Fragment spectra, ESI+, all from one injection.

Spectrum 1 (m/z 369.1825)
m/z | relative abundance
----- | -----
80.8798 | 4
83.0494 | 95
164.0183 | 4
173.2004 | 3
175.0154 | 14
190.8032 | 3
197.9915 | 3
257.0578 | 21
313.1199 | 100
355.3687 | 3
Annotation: Ion formula probably C21H25N2O4+. (p = 0.73). Retention 16.1 min.
Peak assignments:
  83.0494 = C5H7O+
  313.1199 = C17H17N2O4+ (C4H8 lost)

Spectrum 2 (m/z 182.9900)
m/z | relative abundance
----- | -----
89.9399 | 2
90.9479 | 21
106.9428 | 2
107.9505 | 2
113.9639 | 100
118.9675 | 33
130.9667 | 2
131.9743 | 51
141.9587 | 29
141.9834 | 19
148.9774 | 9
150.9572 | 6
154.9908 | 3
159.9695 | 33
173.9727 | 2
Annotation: Reads as inorganic or metal-containing ion. (p = 0.80). Retention 16.3 min.

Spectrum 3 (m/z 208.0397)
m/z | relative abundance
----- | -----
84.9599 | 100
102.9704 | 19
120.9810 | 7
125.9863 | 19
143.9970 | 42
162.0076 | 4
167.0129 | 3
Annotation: Probably not a sample metabolite as such: calcium adduct ion, CaC7H10N3O2+. (p = 0.80). Retention 16.0 min.

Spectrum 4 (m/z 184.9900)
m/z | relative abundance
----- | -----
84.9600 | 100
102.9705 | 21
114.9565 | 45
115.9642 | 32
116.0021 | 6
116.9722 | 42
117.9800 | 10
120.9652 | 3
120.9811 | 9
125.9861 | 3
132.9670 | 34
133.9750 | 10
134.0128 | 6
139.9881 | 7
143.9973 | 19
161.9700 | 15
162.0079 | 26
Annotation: Reads as inorganic or metal-containing ion. (p = 0.80). Retention 16.3 min.

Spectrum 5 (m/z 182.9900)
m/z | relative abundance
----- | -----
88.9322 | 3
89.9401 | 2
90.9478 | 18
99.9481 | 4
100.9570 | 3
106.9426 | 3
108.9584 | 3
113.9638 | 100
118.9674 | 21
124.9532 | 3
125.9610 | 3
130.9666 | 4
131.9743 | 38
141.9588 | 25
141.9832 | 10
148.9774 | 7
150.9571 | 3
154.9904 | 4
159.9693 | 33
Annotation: Reads as inorganic or metal-containing ion. (p = 0.80). Retention 17.2 min.

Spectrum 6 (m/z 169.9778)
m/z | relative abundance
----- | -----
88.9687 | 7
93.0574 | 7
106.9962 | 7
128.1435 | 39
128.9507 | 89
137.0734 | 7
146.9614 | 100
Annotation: Reads as inorganic or metal-containing ion. (p = 0.80). Retention 16.9 min.

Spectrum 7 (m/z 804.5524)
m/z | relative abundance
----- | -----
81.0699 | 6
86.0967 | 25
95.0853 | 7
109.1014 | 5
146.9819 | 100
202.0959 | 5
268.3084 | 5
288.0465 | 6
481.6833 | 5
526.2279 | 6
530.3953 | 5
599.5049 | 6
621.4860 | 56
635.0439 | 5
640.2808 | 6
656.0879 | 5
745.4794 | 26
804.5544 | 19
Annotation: Tentatively the lipid PC 36:4 (C44H80NO8P, [M+Na]+). (p = 0.57). Retention 15.8 min.
Peak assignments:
  81.0699 = C6H9+
  86.0967 = C5H12N+
  95.0853 = C7H11+
  109.1014 = C8H13+
  146.9819 = C2H5NaO4P+
  745.4794 = C41H71NaO8P+ (C3H9N lost)
  804.5544 = C44H80NNaO8P+ (precursor)

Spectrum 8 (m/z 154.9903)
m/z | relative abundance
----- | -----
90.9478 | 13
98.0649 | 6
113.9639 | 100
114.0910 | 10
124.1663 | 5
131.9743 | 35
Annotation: Reads as inorganic or metal-containing ion. (p = 0.80). Retention 16.6 min.

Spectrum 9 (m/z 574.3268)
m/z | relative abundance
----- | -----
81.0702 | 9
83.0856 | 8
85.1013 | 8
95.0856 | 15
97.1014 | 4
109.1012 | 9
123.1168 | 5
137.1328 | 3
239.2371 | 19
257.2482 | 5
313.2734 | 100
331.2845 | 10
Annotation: Tentatively the lipid SQMG 16:0 (C25H48O11S, [M+NH4]+). (p = 0.59). Retention 16.4 min.
Peak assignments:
  81.0702 = C6H9+
  83.0856 = C6H11+
  85.1013 = C6H13+
  95.0856 = C7H11+
  97.1014 = C7H13+
  109.1012 = C8H13+
  123.1168 = C9H15+
  239.2371 = C16H31O+
  257.2482 = C16H33O2+
  313.2734 = C19H37O3+
  331.2845 = C19H39O4+

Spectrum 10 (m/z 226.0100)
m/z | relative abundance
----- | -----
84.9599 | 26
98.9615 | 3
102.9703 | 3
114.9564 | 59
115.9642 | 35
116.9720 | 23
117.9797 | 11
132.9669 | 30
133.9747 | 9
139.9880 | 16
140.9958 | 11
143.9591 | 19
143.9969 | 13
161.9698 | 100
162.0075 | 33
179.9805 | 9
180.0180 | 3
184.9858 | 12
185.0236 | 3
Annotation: Reads as inorganic or metal-containing ion. (p = 0.80). Retention 16.8 min.

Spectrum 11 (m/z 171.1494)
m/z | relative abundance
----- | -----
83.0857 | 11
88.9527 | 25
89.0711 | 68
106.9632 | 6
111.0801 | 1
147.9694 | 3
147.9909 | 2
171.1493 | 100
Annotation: Likely formula C9H18N2O ([M+H]+, ion C9H19N2O+). (p = 0.80). Retention 16.4 min.
Peak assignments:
  83.0857 = C6H11+ (C3H8N2O lost)
  89.0711 = C3H9N2O+ (C6H10 lost)
  171.1493 = C9H19N2O+ (precursor)

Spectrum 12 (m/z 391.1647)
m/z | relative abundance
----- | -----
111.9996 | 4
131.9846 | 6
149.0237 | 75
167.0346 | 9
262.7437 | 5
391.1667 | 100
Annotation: Ion formula probably C23H23N2O4+. A better scan would help confirm this. (p = 0.70). Retention 16.1 min.
Peak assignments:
  149.0237 = C8H5O3+
  167.0346 = C8H7O4+
  391.1667 = C23H23N2O4+ (precursor)
Candidates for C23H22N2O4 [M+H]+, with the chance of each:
  O=C(NCC(c1ccco1)N1CCc2ccccc2C1)c1ccc2c(c1)OCO2, p=0.24
  something else, p=0.76

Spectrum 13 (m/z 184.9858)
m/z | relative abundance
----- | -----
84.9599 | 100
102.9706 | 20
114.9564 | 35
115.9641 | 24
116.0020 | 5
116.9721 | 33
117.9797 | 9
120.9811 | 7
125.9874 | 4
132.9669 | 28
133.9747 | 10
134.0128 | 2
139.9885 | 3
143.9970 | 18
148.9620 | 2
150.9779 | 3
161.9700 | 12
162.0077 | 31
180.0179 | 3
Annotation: Reads as inorganic or metal-containing ion. (p = 0.80). Retention 16.2 min.

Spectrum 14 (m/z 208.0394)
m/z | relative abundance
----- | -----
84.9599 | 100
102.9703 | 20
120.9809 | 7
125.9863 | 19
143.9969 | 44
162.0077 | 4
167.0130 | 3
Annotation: Probably not a sample metabolite as such: calcium adduct ion, CaC7H10N3O2+. (p = 0.80). Retention 16.8 min.

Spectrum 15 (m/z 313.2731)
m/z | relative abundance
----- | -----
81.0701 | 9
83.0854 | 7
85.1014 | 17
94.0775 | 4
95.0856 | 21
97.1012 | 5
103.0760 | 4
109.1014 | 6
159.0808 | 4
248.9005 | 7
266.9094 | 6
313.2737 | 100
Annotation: Tentatively the lipid MG 16:0 (C19H38O4, [M+H-H2O]+). (p = 0.56). Retention 17.0 min.
Peak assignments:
  81.0701 = C6H9+
  83.0854 = C6H11+
  85.1014 = C6H13+
  95.0856 = C7H11+
  97.1012 = C7H13+
  103.0760 = C5H11O2+
  109.1014 = C8H13+
  313.2737 = C19H37O3+ (precursor)

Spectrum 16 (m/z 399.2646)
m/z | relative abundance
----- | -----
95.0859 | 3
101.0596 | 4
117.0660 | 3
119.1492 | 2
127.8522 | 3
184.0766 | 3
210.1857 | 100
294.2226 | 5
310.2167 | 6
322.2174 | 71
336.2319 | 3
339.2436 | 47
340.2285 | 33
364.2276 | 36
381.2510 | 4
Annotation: Likely formula C24H34N2O3 ([M+H]+, ion C24H35N2O3+). (p = 0.84). Retention 16.1 min.
Peak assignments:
  210.1857 = C13H24NO+
  294.2226 = C21H28N+
  310.2167 = C21H28NO+ (C3H7NO2 lost)
  322.2174 = C22H28NO+ (C2H7NO2 lost)
  339.2436 = C22H31N2O+ (C2H4O2 lost)
  340.2285 = C22H30NO2+ (C2H5NO lost)
  364.2276 = C24H30NO2+ (H2O + NH3 lost)

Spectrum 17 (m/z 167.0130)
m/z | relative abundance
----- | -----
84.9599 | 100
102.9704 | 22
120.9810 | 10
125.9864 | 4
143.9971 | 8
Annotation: Reads as inorganic or metal-containing ion. (p = 0.80). Retention 16.1 min.

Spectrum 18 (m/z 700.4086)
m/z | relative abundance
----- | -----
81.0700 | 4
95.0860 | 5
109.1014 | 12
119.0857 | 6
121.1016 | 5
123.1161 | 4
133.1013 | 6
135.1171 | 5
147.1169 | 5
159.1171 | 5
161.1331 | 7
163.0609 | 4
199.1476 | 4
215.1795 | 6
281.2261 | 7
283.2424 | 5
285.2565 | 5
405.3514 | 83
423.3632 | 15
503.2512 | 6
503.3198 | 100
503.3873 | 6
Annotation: Ranked ion formulas (unconfirmed): C39H58NO10+ (100% of fragment height). Small ions: 161.1331 C12H17+, 159.1171 C12H15+, 133.1013 C10H13+, 119.0857 C9H11+, 109.1014 C8H13+. Retention 17.1 min.

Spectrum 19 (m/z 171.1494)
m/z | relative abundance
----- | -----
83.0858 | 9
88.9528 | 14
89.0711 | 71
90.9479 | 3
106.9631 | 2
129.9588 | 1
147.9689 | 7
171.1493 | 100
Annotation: Likely formula C9H18N2O ([M+H]+, ion C9H19N2O+). (p = 0.80). Retention 17.1 min.
Peak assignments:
  83.0858 = C6H11+ (C3H8N2O lost)
  89.0711 = C3H9N2O+ (C6H10 lost)
  171.1493 = C9H19N2O+ (precursor)

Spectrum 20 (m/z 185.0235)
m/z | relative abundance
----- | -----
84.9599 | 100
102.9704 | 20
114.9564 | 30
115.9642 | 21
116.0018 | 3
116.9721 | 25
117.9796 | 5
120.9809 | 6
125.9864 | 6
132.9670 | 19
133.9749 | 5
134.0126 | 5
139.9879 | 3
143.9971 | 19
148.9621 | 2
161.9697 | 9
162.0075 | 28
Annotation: Reads as inorganic or metal-containing ion. (p = 0.80). Retention 16.1 min.

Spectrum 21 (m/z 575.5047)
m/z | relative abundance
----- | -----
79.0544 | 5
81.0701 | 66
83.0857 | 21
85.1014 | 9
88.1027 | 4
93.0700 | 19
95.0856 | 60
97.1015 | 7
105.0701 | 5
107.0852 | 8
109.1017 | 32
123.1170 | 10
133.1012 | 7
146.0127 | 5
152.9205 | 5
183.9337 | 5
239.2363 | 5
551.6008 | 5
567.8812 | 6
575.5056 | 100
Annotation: Ion formula probably C37H67O4+. This spectrum alone may not be enough to confirm it. (p = 0.74). Retention 16.6 min.
Peak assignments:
  79.0544 = C6H7+
  81.0701 = C6H9+
  83.0857 = C6H11+
  85.1014 = C6H13+
  93.0700 = C7H9+
  95.0856 = C7H11+
  97.1015 = C7H13+
  105.0701 = C8H9+
  107.0852 = C8H11+
  109.1017 = C8H13+
  123.1170 = C9H15+
  133.1012 = C10H13+
  239.2363 = C16H31O+
  575.5056 = C37H67O4+ (precursor)

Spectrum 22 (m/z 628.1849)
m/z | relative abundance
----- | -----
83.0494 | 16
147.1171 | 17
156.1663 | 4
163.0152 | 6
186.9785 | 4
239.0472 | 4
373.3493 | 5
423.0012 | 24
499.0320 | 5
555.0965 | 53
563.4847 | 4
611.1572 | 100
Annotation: Ranked ion formulas (unconfirmed): C20H39NO19P+ (86% of fragment height). Neutral losses: NH3 to 611.1572. Small ions: 147.1171 C11H15+. Retention 15.9 min.

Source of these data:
Organism or sample type: Fusarium culmorum and Serratia plymuthica
MS platform: Q-Exactive
Preparation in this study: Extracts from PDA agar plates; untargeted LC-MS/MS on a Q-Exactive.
Medium: PDA agar
Treatment: co-culture interaction zone
Data set: Fusarium - Serratia Interaction
Tags: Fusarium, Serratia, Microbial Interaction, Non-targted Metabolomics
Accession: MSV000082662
